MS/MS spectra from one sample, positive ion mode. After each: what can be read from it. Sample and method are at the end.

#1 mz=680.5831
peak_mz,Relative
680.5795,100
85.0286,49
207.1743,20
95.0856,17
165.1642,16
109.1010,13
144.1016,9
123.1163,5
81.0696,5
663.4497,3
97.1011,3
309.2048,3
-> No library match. Formula candidates: C41H78NO6+ (95% of fragment height). Assuming C41H78NO6+: fragments: 309.2048 C18H29O4+, 207.1743 C14H23O+, 165.1642 C12H21+, 123.1163 C9H15+, 109.1010 C8H13+, 97.1011 C7H13+, 95.0856 C7H11+, 85.0286 C4H5O2+, 81.0696 C6H9+. RT 23.0 min.

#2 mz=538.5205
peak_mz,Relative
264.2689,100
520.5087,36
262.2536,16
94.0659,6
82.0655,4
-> Probably Cer 34:1;O2, C34H67NO3, as [M+H]+. RT 22.3 min.
Peak formulas, by exact mass: 520.5087 C34H66NO2+; 264.2689 C18H34N+; 262.2536 C18H32N+; 94.0659 C6H8N+

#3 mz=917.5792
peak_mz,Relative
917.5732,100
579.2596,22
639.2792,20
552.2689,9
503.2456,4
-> C56H77N4O7+; most likely C56H76N4O7 as [M+H]+. No structure assigned. Likely class: Tetrapyrroles and derivatives. This scan alone may not settle the call. RT 22.4 min.
Peak formulas, by exact mass: 917.5732 C56H77N4O7+ precursor; 639.2792 C36H39N4O7+; 579.2596 C34H35N4O5+; 552.2689 C30H38N3O7+
Possible structures for C56H76N4O7 [M+H]+ (probability): C=Cc1c(C)c2cc3nc(c4c5nc(cc6[nH]c(cc1[nH]2)c(C)c6CC)C(C)=C5C(=O)OC4(OC)C(=O)OC)C(CCC(=O)OCC=C(C)CCCC(C)CCCC(C)CCCC(C)C)C3C 0.29; C=Cc1c2[nH]c(c1C)C=C1N=C(C(=C(O)C(=O)OC)C3=NC(=CC4=NC(=C2)C(C)=C4CC)C(C)=C3C(=O)OC)C(CCC(=O)OCC=C(C)CCCC(C)CCCC(C)CCCC(C)C)C1C 0.20; something else 0.51

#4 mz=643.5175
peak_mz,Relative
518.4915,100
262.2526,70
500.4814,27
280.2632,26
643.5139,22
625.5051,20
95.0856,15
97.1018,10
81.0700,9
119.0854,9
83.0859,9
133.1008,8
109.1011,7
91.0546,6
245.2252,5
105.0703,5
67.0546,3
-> C36H72N2O5P+; most likely C36H71N2O5P as [M+H]+. No structure assigned. RT 23.6 min.
Peak formulas, by exact mass: 643.5139 C36H72N2O5P+ precursor; 625.5051 C36H70N2O4P+; 518.4915 C34H64NO2+; 500.4814 C34H62NO+; 280.2632 C18H34NO+; 262.2526 C18H32N+; 133.1008 C10H13+; 119.0854 C9H11+; 109.1011 C8H13+; 105.0703 C8H9+; 97.1018 C7H13+; 95.0856 C7H11+; 91.0546 C7H7+; 83.0859 C6H11+; 81.0700 C6H9+
Possible structures for C36H71N2O5P [M+H]+ (probability): CCCCCCCCCC=CCCC=CC(O)C(COP(=O)(O)CCN)NC(=O)CCCCCCCCCCCCCCC 0.35; something else 0.65

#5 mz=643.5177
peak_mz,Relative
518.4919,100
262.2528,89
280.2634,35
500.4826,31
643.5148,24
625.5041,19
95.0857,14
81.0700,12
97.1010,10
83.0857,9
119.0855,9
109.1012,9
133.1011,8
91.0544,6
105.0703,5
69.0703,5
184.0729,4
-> C36H72N2O5P+; most likely C36H71N2O5P as [M+H]+. No structure assigned. RT 23.7 min.
Peak formulas, by exact mass: 643.5148 C36H72N2O5P+ precursor; 625.5041 C36H70N2O4P+; 518.4919 C34H64NO2+; 500.4826 C34H62NO+; 280.2634 C18H34NO+; 262.2528 C18H32N+; 133.1011 C10H13+; 119.0855 C9H11+; 109.1012 C8H13+; 105.0703 C8H9+; 97.1010 C7H13+; 95.0857 C7H11+; 91.0544 C7H7+; 83.0857 C6H11+; 81.0700 C6H9+; 69.0703 C5H9+
Possible structures for C36H71N2O5P [M+H]+ (probability): CCCCCCCCCC=CCCC=CC(O)C(COP(=O)(O)CCN)NC(=O)CCCCCCCCCCCCCCC 0.35; something else 0.65

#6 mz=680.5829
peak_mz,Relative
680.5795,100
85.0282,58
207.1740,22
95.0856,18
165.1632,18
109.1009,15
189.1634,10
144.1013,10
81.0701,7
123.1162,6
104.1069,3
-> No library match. Formula candidates: C41H78NO6+ (100% of fragment height). Assuming C41H78NO6+: peaks explained: 207.1740 C14H23O+, 189.1634 C14H21+, 165.1632 C12H21+, 123.1162 C9H15+, 109.1009 C8H13+, 95.0856 C7H11+, 85.0282 C4H5O2+, 81.0701 C6H9+. RT 23.2 min.

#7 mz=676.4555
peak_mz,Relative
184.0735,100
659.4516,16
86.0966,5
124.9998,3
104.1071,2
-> Best ion formula, uncertain: C35H67NO9P+. RT 23.3 min.
Peak formulas, by exact mass: 659.4516 C35H66NO8P+•; 86.0966 C5H12N+

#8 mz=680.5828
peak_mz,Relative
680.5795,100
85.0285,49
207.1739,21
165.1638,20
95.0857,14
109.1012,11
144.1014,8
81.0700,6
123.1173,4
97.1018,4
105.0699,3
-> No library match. Formula candidates: C41H78NO6+ (100% of fragment height). Assuming C41H78NO6+: fragment formulas: 207.1739 C14H23O+, 165.1638 C12H21+, 123.1173 C9H15+, 109.1012 C8H13+, 105.0699 C8H9+, 97.1018 C7H13+, 95.0857 C7H11+, 85.0285 C4H5O2+, 81.0700 C6H9+. RT 23.0 min.

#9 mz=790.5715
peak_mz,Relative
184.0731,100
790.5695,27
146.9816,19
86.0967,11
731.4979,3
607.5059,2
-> Best ion formula, uncertain: C44H82NNaO7P+. Likely class: Glycerophospholipids. RT 23.5 min.
Peak formulas, by exact mass: 790.5695 C44H82NNaO7P+ precursor; 146.9816 C2H5NaO4P+; 86.0967 C5H12N+

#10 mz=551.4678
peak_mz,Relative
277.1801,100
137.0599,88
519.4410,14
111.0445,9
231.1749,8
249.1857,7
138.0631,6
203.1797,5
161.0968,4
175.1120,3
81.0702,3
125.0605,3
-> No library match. Formula candidates: C34H63O5+ (83% of fragment height). Assuming C34H63O5+: peaks explained: 519.4410 C33H59O4+, 277.1801 C17H25O3+, 249.1857 C16H25O2+, 231.1749 C16H23O+, 203.1797 C15H23+, 137.0599 C8H9O2+, 111.0445 C6H7O2+. Losses from the precursor: CH4O to 519.4410. RT 22.2 min.

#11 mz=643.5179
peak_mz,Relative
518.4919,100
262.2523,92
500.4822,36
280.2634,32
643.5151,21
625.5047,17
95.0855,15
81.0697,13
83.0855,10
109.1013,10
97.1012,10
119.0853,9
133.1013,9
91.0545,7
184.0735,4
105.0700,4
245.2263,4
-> C36H72N2O5P+; most likely C36H71N2O5P as [M+H]+. No structure assigned. RT 23.6 min.
Peak formulas, by exact mass: 643.5151 C36H72N2O5P+ precursor; 625.5047 C36H70N2O4P+; 518.4919 C34H64NO2+; 500.4822 C34H62NO+; 280.2634 C18H34NO+; 262.2523 C18H32N+; 133.1013 C10H13+; 119.0853 C9H11+; 109.1013 C8H13+; 97.1012 C7H13+; 95.0855 C7H11+; 91.0545 C7H7+; 83.0855 C6H11+; 81.0697 C6H9+
Possible structures for C36H71N2O5P [M+H]+ (probability): CCCCCCCCCC=CCCC=CC(O)C(COP(=O)(O)CCN)NC(=O)CCCCCCCCCCCCCCC 0.35; something else 0.65

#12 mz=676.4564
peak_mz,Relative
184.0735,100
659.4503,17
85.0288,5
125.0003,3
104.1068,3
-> Best ion formula, uncertain: C35H67NO9P+. RT 23.3 min.
Peak formulas, by exact mass: 659.4503 C35H66NO8P+•; 85.0288 C4H5O2+

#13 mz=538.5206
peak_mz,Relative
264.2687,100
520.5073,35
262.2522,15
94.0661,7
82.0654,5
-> Probably Cer 34:1;O2, C34H67NO3, as [M+H]+. RT 22.3 min.
Peak formulas, by exact mass: 520.5073 C34H66NO2+; 264.2687 C18H34N+; 262.2522 C18H32N+; 94.0661 C6H8N+; 82.0654 C5H8N+

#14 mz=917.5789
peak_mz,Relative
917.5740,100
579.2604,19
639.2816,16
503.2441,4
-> C56H77N4O7+; most likely C56H76N4O7 as [M+H]+. No structure assigned. Likely class: Tetrapyrroles and derivatives. This scan alone may not settle the call. RT 22.3 min.
Peak formulas, by exact mass: 917.5740 C56H77N4O7+ precursor; 639.2816 C36H39N4O7+; 579.2604 C34H35N4O5+
Possible structures for C56H76N4O7 [M+H]+ (probability): C=Cc1c(C)c2cc3nc(c4c5nc(cc6[nH]c(cc1[nH]2)c(C)c6CC)C(C)=C5C(=O)OC4(OC)C(=O)OC)C(CCC(=O)OCC=C(C)CCCC(C)CCCC(C)CCCC(C)C)C3C 0.29; C=Cc1c2[nH]c(c1C)C=C1N=C(C(=C(O)C(=O)OC)C3=NC(=CC4=NC(=C2)C(C)=C4CC)C(C)=C3C(=O)OC)C(CCC(=O)OCC=C(C)CCCC(C)CCCC(C)CCCC(C)C)C1C 0.20; something else 0.51

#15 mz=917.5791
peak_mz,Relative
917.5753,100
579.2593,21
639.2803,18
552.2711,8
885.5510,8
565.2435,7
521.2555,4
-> Best ion formula, uncertain: C56H77N4O7+. Likely class: Tetrapyrroles and derivatives. RT 22.7 min.
Peak formulas, by exact mass: 917.5753 C56H77N4O7+ precursor; 885.5510 C55H73N4O6+; 639.2803 C36H39N4O7+; 579.2593 C34H35N4O5+; 565.2435 C33H33N4O5+; 552.2711 C30H38N3O7+
Possible structures for C56H76N4O7 [M+H]+ (probability): C=Cc1c2[nH]c(c1C)C=C1N=C(C(=C(O)C(=O)OC)C3=NC(=CC4=NC(=C2)C(C)=C4CC)C(C)=C3C(=O)OC)C(CCC(=O)OCC=C(C)CCCC(C)CCCC(C)CCCC(C)C)C1C 0.14; C=Cc1c(C)c2cc3nc(c4c5nc(cc6[nH]c(cc1[nH]2)c(C)c6CC)C(C)=C5C(=O)OC4(OC)C(=O)OC)C(CCC(=O)OCC=C(C)CCCC(C)CCCC(C)CCCC(C)C)C3C 0.14; something else 0.72

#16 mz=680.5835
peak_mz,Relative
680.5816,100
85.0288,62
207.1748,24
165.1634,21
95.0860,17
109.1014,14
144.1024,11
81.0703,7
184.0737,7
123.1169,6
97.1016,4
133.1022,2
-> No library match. Formula candidates: C41H78NO6+ (96% of fragment height). Assuming C41H78NO6+: assigned ions: 207.1748 C14H23O+, 165.1634 C12H21+, 123.1169 C9H15+, 109.1014 C8H13+, 97.1016 C7H13+, 95.0860 C7H11+, 85.0288 C4H5O2+, 81.0703 C6H9+. RT 23.2 min.

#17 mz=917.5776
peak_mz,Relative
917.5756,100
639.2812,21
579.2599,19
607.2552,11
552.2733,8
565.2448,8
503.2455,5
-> Best ion formula, uncertain: C56H77N4O7+. RT 22.6 min.
Peak formulas, by exact mass: 917.5756 C56H77N4O7+ precursor; 639.2812 C36H39N4O7+; 607.2552 C35H35N4O6+; 579.2599 C34H35N4O5+; 565.2448 C33H33N4O5+; 552.2733 C35H38NO5+
Possible structures for C56H76N4O7 [M+H]+ (probability): C=Cc1c(C)c2cc3nc(c4c5nc(cc6[nH]c(cc1[nH]2)c(C)c6CC)C(C)=C5C(=O)OC4(OC)C(=O)OC)C(CCC(=O)OCC=C(C)CCCC(C)CCCC(C)CCCC(C)C)C3C 0.50; something else 0.50

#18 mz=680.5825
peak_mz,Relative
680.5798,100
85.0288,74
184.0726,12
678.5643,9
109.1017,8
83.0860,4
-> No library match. Formula candidates: C41H78NO6+ (100% of fragment height). Assuming C41H78NO6+: assigned ions: 109.1017 C8H13+, 85.0288 C4H5O2+, 83.0860 C6H11+. RT 22.7 min.

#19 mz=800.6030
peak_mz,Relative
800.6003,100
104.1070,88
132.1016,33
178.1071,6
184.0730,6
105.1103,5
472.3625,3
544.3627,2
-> Best ion formula, uncertain: C48H82NO8+. RT 22.4 min.
Peak formulas, by exact mass: 800.6003 C48H82NO8+ precursor; 178.1071 C7H16NO4+; 132.1016 C6H14NO2+; 104.1070 C5H14NO+

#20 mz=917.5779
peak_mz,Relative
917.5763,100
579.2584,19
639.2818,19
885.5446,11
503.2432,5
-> Best ion formula, uncertain: C56H77N4O7+. Likely class: Tetrapyrroles and derivatives. RT 22.9 min.
Peak formulas, by exact mass: 917.5763 C56H77N4O7+ precursor; 639.2818 C36H39N4O7+; 579.2584 C34H35N4O5+
Possible structures for C56H76N4O7 [M+H]+ (probability): C=Cc1c2[nH]c(c1C)C=C1N=C(C(=C(O)C(=O)OC)C3=NC(=CC4=NC(=C2)C(C)=C4CC)C(C)=C3C(=O)OC)C(CCC(=O)OCC=C(C)CCCC(C)CCCC(C)CCCC(C)C)C1C 0.14; C=Cc1c(C)c2cc3nc(c4c5nc(cc6[nH]c(cc1[nH]2)c(C)c6CC)C(C)=C5C(=O)OC4(OC)C(=O)OC)C(CCC(=O)OCC=C(C)CCCC(C)CCCC(C)CCCC(C)C)C3C 0.14; something else 0.72

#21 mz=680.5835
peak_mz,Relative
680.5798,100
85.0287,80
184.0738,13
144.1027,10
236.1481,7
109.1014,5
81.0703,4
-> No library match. Formula: undetermined. Fragments with one fitting formula: 109.1014 C8H13+, 85.0287 C4H5O2+, 81.0703 C6H9+. RT 22.7 min.

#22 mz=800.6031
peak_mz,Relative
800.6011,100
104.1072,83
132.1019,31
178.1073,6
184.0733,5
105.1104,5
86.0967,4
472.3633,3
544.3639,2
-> Best ion formula, uncertain: C48H82NO8+. RT 22.4 min.
Peak formulas, by exact mass: 800.6011 C48H82NO8+ precursor; 178.1073 C7H16NO4+; 132.1019 C6H14NO2+; 104.1072 C5H14NO+; 86.0967 C5H12N+

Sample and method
Organism: Orbicella faveolata
MS platform: impact II
Preparation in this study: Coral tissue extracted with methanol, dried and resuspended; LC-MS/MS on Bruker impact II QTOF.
Run details: health: healthy (SCTLD absent); time: Summer; setting: Sand; material: coral tissue extract
Study: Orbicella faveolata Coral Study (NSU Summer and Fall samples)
